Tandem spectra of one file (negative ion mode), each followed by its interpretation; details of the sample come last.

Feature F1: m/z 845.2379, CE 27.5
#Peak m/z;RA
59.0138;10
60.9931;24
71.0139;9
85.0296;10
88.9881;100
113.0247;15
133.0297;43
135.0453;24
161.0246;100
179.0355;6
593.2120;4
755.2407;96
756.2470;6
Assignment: Small ions: 113.0247 C5H5O3-, 85.0296 C4H5O2-, 71.0139 C3H3O2-, 59.0138 C2H3O2-.

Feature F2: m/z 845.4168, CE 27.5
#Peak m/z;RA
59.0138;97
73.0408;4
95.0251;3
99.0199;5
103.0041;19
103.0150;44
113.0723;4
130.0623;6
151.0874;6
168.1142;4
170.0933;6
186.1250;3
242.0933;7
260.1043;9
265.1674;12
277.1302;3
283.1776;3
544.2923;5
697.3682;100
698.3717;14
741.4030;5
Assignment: Small ions: 170.0933 C7H12N3O2-, 151.0874 C8H11N2O-, 103.0041 C3H3O4-, 59.0138 C2H3O2-.

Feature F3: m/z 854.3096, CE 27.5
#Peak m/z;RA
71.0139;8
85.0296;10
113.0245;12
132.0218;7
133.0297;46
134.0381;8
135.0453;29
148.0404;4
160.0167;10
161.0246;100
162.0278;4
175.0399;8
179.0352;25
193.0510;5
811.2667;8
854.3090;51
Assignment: Small ions: 113.0245 C5H5O3-, 85.0296 C4H5O2-, 71.0139 C3H3O2-.

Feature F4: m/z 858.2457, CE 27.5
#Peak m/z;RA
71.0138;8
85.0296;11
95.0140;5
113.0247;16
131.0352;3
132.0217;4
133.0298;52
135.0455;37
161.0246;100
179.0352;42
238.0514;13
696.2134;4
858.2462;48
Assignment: Small ions: 113.0247 C5H5O3-, 85.0296 C4H5O2-, 71.0138 C3H3O2-.

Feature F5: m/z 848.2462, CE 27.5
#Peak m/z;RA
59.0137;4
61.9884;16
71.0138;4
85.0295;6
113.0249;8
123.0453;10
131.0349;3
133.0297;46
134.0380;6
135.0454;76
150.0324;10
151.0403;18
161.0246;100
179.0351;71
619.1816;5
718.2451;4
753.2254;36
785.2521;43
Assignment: Small ions: 123.0453 C7H7O2-, 113.0249 C5H5O3-, 85.0295 C4H5O2-.

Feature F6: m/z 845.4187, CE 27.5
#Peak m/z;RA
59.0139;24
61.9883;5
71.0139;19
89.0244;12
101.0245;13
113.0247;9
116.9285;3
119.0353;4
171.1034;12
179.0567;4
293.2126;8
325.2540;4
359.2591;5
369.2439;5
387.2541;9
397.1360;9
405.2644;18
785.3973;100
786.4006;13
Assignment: Mass differences fit C2H4O2 to 785.3973. Small ions: 171.1034 C9H15O3-, 113.0247 C5H5O3-, 101.0245 C4H5O3-, 89.0244 C3H5O3-, 71.0139 C3H3O2-, 59.0139 C2H3O2-.

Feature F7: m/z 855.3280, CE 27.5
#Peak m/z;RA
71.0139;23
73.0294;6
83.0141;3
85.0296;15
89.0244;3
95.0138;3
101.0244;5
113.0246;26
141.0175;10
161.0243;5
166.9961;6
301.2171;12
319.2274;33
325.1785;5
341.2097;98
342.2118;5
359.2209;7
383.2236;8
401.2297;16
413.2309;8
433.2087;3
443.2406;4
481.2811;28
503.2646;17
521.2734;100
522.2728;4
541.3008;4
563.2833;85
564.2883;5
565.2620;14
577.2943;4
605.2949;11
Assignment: Small ions: 113.0246 C5H5O3-, 85.0296 C4H5O2-, 73.0294 C3H5O2-, 71.0139 C3H3O2-.

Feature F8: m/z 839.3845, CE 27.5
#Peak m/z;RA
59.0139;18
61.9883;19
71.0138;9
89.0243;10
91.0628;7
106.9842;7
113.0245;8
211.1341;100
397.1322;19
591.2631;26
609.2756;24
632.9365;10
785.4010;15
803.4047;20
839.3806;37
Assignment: Small ions: 113.0245 C5H5O3-, 89.0243 C3H5O3-, 71.0138 C3H3O2-, 59.0139 C2H3O2-.

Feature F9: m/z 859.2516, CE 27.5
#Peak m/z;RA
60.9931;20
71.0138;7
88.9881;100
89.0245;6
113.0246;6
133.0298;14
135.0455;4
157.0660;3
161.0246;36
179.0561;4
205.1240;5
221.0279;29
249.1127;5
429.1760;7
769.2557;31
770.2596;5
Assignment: Small ions: 113.0246 C5H5O3-, 89.0245 C3H5O3-, 71.0138 C3H3O2-.

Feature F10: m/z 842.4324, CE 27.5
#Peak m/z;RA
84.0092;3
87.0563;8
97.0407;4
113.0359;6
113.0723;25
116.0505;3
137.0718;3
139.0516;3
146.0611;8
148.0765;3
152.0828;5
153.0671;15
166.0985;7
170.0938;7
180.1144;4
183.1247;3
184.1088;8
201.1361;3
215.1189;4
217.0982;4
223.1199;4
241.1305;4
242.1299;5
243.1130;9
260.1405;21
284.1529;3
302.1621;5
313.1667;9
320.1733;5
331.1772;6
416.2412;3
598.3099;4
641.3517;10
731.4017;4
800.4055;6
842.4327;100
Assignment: Small ions: 170.0938 C7H12N3O2-, 166.0985 C8H12N3O-, 153.0671 C7H9N2O2-, 152.0828 C7H10N3O-, 148.0765 C9H10NO-, 139.0516 C6H7N2O2-, 137.0718 C7H9N2O-, 116.0505 C8H6N-, 113.0723 C5H9N2O-, 113.0359 C4H5N2O2-, 97.0407 C4H5N2O-, 87.0563 C3H7N2O-, 84.0092 C3H2NO2-.

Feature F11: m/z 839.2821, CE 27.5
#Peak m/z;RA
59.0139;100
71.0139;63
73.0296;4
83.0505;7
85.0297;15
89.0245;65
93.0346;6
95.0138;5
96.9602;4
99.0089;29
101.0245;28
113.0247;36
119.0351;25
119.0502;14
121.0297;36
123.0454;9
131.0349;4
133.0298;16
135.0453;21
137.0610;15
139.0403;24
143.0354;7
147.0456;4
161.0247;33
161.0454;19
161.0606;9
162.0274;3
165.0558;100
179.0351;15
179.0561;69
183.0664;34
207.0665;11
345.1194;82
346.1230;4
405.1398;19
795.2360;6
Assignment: Small ions: 143.0354 C6H7O4-, 139.0403 C7H7O3-, 137.0610 C8H9O2-, 123.0454 C7H7O2-, 119.0351 C4H7O4-, 113.0247 C5H5O3-, 101.0245 C4H5O3-, 99.0089 C4H3O3-, 93.0346 C6H5O-, 89.0245 C3H5O3-, 85.0297 C4H5O2-, 83.0505 C5H7O-, 71.0139 C3H3O2-, 59.0139 C2H3O2-.

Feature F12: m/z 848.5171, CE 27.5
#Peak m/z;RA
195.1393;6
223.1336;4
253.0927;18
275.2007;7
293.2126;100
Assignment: Best ion formula, uncertain: C46H74NO13-. Confidence 0.51.
Annotated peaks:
195.1393 C12H19O2-
223.1336 C13H19O3-
253.0927 C9H17O8-
293.2126 C18H29O3-

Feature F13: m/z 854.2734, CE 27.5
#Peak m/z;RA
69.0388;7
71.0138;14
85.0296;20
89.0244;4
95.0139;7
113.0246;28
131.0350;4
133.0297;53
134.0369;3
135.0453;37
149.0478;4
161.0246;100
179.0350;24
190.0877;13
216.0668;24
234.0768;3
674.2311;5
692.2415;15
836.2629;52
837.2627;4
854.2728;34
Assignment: Mass differences fit H2O to 836.2629. Small ions: 113.0246 C5H5O3-, 95.0139 C5H3O2-, 85.0296 C4H5O2-, 71.0138 C3H3O2-.

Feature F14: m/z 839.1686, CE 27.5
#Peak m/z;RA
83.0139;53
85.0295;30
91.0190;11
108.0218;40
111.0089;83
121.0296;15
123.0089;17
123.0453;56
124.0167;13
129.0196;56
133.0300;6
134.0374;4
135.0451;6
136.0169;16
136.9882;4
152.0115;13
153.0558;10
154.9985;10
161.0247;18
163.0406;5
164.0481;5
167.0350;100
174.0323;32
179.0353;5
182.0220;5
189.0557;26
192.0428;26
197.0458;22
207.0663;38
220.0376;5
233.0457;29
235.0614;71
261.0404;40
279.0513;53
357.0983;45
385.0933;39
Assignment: Small ions: 153.0558 C8H9O3-, 129.0196 C5H5O4-, 123.0453 C7H7O2-, 111.0089 C5H3O3-, 85.0295 C4H5O2-, 83.0139 C4H3O2-.

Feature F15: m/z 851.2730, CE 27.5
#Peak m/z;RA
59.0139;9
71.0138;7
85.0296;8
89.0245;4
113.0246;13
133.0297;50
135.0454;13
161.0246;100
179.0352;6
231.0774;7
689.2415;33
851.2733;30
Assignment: Small ions: 113.0246 C5H5O3-, 85.0296 C4H5O2-, 71.0138 C3H3O2-, 59.0139 C2H3O2-.

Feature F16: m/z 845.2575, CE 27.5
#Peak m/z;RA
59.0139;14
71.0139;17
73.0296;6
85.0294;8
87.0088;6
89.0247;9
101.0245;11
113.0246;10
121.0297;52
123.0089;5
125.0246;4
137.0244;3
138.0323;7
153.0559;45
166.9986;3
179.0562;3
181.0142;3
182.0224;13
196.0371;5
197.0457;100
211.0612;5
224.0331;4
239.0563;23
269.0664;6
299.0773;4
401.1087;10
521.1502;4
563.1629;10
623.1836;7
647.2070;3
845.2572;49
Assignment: Small ions: 153.0559 C8H9O3-, 113.0246 C5H5O3-, 101.0245 C4H5O3-, 89.0247 C3H5O3-, 87.0088 C3H3O3-, 85.0294 C4H5O2-, 73.0296 C3H5O2-, 71.0139 C3H3O2-, 59.0139 C2H3O2-.

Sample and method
Study organism: Leonurus japonicus
MS platform: Q Exactive
Title: Reference metabolome of Leonurus japonicus, several tissues, redundant spectra removed
